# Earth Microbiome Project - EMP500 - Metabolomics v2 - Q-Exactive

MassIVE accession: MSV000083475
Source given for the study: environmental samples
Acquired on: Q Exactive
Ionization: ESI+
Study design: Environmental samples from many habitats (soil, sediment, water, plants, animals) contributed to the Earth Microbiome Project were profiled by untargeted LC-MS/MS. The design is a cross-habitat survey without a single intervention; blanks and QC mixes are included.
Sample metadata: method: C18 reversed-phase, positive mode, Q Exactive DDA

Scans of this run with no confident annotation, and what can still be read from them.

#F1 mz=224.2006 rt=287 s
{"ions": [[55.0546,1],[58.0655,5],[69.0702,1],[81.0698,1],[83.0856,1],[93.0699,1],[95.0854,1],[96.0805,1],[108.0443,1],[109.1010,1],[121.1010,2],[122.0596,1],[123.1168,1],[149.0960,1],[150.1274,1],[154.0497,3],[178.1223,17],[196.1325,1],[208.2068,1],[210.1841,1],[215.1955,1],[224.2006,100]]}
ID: Ion formula probably C14H26NO+. Another ion of the same compound would help confirm this.

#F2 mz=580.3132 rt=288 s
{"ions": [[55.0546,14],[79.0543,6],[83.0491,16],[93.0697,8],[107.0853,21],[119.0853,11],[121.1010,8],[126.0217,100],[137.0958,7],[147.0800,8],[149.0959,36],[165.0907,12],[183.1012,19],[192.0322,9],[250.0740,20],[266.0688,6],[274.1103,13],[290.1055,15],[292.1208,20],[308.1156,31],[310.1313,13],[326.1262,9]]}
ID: Low-mass fragments fit 149.0959 C10H13O+, 137.0958 C9H13O+, 119.0853 C9H11+, 107.0853 C8H11+, 93.0697 C7H9+, 83.0491 C5H7O+, 79.0543 C6H7+, 55.0546 C4H7+. Tentative formulas, best first: C27H50NO10S+ (score 0.44, explains 100%).

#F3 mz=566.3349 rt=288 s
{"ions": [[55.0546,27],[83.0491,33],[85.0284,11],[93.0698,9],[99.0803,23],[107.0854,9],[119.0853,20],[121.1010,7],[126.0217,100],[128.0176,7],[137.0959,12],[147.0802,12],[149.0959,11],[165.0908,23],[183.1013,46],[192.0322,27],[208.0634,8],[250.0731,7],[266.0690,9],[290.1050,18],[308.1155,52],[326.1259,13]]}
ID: Ion formula probably C27H52NO9S+. (p = 0.56).
Ranked candidates for C27H48O9S [M+NH4]+: 0.15 5beta-scymnol sulfate, CC(CCC(O)C(CO)COS(=O)(=O)O)C1CCC2C3C(O)CC4CC(O)CCC4(C)C3CC(O)C12C; 0.85 something else
Peak formulas, by exact mass: 55.0546 C4H7+; 83.0491 C5H7O+; 85.0284 C4H5O2+; 93.0698 C7H9+; 99.0803 C6H11O+; 107.0854 C8H11+; 119.0853 C9H11+; 126.0217 C2H8NO3S+; 137.0959 C9H13O+; 147.0802 C10H11O+; 149.0959 C10H13O+; 165.0908 C10H13O2+; 183.1013 C10H15O3+; 192.0322 C6H10NO4S+; 208.0634 C7H14NO4S+; 250.0731 C9H16NO5S+; 266.0690 C9H16NO6S+; 290.1050 C12H20NO5S+; 308.1155 C12H22NO6S+; 326.1259 C12H24NO7S+
